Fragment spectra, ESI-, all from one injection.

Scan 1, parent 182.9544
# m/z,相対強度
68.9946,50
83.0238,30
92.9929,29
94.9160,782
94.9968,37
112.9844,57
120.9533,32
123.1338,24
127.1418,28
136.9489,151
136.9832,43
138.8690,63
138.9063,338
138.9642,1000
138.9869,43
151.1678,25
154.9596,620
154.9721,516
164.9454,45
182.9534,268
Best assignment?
Likely inorganic or metal-containing ion. The spectrum may be mixed. Observed at 15.7 min. Energy setting: 30.

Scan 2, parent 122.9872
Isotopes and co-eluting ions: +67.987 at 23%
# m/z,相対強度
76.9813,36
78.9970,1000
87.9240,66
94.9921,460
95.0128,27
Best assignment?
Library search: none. Formula: undetermined. Neutral losses: CO to 94.9921, CO2 to 78.9970. Observed at 15.7 min. Energy setting: 30.

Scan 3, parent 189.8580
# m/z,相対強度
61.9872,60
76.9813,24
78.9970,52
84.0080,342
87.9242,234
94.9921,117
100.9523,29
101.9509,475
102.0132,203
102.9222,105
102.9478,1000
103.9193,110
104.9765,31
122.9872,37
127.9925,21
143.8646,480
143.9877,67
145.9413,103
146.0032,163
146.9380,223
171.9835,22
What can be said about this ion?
Likely inorganic or metal-containing ion. The spectrum may be mixed. Observed at 15.7 min. Energy setting: 30.

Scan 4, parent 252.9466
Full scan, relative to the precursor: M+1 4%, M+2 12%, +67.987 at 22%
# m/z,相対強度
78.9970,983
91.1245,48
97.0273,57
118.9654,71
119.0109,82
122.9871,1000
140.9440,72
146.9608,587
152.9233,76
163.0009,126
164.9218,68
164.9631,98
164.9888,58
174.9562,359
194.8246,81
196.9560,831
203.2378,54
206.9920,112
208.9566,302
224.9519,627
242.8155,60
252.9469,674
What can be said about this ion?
Likely inorganic or metal-containing ion. Observed at 15.7 min. Energy setting: 30.

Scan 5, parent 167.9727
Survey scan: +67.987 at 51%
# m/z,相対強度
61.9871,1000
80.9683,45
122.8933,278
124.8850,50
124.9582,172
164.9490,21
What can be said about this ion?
Likely inorganic or metal-containing ion. Observed at 15.8 min. Energy setting: 30.

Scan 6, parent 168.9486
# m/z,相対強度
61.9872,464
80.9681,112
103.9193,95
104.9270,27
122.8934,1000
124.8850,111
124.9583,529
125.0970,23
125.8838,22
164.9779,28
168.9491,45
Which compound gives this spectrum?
Likely inorganic or metal-containing ion. The spectrum may be mixed. Observed at 15.8 min. Energy setting: 30.

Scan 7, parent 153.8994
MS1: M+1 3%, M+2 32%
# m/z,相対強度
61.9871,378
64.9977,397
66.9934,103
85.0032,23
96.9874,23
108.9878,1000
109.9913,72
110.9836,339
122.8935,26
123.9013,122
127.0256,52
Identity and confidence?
Likely inorganic or metal-containing ion. Observed at 15.8 min. Energy setting: 30.

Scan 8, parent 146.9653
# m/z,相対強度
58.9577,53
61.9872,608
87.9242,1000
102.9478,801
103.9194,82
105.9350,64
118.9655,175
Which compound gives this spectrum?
Likely inorganic or metal-containing ion. The spectrum may be mixed. Observed at 15.7 min. Energy setting: 30.

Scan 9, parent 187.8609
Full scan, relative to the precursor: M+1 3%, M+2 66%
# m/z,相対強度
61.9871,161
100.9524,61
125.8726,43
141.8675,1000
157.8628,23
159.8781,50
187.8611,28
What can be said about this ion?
Likely inorganic or metal-containing ion. Observed at 15.7 min. Energy setting: 30.

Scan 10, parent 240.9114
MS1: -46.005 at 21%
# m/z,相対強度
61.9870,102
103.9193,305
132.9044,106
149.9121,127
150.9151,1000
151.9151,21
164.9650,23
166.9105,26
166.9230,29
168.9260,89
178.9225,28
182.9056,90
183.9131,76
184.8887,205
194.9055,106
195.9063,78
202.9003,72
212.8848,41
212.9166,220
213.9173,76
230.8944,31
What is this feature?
Likely inorganic or metal-containing ion. Observed at 15.8 min. Energy setting: 30.

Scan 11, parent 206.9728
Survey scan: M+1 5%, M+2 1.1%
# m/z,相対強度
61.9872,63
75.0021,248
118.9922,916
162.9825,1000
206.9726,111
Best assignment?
Likely inorganic or metal-containing ion. This scan alone may not settle the call. Observed at 15.7 min. Energy setting: 30.

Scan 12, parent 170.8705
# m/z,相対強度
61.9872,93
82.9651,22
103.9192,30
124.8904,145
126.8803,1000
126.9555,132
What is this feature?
Likely inorganic or metal-containing ion. The spectrum may be mixed. Observed at 15.8 min. Energy setting: 30.

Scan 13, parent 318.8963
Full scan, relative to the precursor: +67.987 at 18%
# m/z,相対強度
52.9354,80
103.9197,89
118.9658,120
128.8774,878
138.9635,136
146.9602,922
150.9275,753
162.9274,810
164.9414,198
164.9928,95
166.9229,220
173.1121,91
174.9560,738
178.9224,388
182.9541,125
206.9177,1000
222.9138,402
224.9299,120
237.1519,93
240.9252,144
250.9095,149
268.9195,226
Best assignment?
Likely inorganic or metal-containing ion. Observed at 15.7 min. Energy setting: 30.

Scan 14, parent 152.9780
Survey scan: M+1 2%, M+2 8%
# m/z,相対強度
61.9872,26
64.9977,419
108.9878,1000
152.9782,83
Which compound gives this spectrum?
Likely inorganic or metal-containing ion. Observed at 15.7 min. Energy setting: 30.

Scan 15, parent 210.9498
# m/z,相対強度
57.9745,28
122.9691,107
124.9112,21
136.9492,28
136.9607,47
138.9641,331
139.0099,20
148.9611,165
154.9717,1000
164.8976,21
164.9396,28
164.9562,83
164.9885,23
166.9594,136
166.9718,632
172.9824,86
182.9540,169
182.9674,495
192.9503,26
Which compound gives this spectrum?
Likely inorganic or metal-containing ion. The spectrum may be mixed. Observed at 15.7 min. Energy setting: 30.

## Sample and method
Organism or sample type: Homo sapiens
Acquired on: Thermo Q Exactive Orbitrap
Strain: T24 bladder cancer cell line
Method: negative mode, reversed phase
Time: 24 h
Material: cultured cells
Sample: chromatography: Reversed phase; Acquity UPLC HSS T3 (150 x 2.1mm,1.8um); treatment: Hypoxia plus glucose restriction
Project: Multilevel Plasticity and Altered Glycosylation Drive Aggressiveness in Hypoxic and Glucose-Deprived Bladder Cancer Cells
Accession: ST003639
